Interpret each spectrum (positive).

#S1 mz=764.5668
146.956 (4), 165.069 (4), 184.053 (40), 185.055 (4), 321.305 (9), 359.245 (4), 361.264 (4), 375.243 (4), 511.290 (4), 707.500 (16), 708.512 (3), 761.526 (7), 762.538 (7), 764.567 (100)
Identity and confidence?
The ion is C42H79NNaO9+. Another ion of the same compound would help confirm this. tR 581 s.

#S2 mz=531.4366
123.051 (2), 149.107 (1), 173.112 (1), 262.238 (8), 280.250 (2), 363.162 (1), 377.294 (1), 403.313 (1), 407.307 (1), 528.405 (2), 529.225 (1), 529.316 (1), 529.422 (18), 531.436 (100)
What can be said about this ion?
Tentative formulas, best first: C29H59N2O6+ 0.11. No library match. tR 612 s.

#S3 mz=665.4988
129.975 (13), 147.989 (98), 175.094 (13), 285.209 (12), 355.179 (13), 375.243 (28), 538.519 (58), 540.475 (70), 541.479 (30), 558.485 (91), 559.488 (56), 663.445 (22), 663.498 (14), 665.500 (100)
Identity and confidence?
No confident formula. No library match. tR 573 s.

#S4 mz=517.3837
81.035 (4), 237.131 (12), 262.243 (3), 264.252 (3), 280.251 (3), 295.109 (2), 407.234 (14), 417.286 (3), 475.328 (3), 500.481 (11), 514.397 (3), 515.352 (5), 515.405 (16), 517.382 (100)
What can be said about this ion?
No confident formula. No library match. tR 571 s.

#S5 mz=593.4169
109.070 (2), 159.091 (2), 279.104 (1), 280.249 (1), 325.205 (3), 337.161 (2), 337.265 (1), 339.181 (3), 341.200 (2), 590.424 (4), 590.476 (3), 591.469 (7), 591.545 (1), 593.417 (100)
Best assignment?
Low-mass fragments fit 159.091 C10H11N2+. Often a marker: 159.091 (tryptophan immonium); isomers are possible. No confident formula. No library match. tR 609 s.

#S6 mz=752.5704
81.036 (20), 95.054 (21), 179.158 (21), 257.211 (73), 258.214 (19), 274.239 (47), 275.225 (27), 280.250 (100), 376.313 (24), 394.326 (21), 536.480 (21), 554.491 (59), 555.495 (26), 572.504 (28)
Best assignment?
Neutral losses: C6H12O6 to 572.504. No confident formula. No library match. tR 562 s.

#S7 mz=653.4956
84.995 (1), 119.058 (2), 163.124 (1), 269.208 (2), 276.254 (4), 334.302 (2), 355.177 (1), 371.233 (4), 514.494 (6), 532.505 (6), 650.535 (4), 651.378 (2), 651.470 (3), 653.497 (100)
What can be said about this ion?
No confident formula. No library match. tR 577 s.

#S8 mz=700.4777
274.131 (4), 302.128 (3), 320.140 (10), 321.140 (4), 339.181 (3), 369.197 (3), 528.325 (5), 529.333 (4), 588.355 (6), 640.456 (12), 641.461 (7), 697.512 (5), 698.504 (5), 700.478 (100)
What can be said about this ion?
Neutral losses: C2H4O2 to 640.456. No confident formula. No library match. tR 571 s.

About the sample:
Sample origin: Sarcophyton trocheliophorum
Acquired on: maXis
Run details: material: soft coral tissue, dried; extract: dichloromethane-methanol (1:1); method: C18 reverse phase, ESI positive, maXis; latitude and longitude as deposited: 7.54 N, 134.47 E
Project: Sarcophyton coral samples from Palau
